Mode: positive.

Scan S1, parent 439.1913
439.1918 100 C22H27N6O2S+ (precursor)
422.3032 1
376.3214 1
360.2052 31 C21H24N6+•
338.2161 2
331.1674 55 C19H19N6+
318.3105 2
303.1352 3 C17H15N6+
289.1197 11 C16H13N6+
239.1487 1
191.1521 3
-> C22H27N6O2S+; most likely C22H26N6O2S as [M+H]+. No structure assigned. Likely class: Benzene and substituted derivatives. Retention time: 0.9 min.

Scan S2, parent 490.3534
490.3563 100 C29H48NO5+ (precursor)
455.3540 7
455.3251 2
445.2961 6 C27H41O5+ loss of C2H7N
346.2704 7
319.2282 19 C20H31O3+
301.2173 75 C20H29O2+
283.2054 2
255.2059 2
245.1684 2
231.1352 2
217.1126 2
205.1961 5 C15H25+
205.1266 3
191.1075 2
159.1207 2
149.1339 7
135.1169 3
-> Ion formula probably C29H48NO5+. Retention time: 1.8 min.

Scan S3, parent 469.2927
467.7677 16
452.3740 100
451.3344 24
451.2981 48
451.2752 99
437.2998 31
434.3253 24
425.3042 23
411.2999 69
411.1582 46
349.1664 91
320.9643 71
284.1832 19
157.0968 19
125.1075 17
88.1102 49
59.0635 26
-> Precursor loses CO2 to 425.3042. By mass alone: 125.1075 C7H13N2+. Retention time: 1.4 min.

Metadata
Source: Mus musculus
Study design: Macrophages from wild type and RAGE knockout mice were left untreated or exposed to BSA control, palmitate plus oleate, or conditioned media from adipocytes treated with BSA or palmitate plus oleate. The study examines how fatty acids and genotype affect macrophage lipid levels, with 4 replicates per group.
Treatment: BSA (control)
Genotype: wild type
Method: QTOF positive mode
Material: macrophages
Data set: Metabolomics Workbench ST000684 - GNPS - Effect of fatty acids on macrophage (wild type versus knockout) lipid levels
Tags: Metabolomics Workbench, ST000684, MS analysis
Accession: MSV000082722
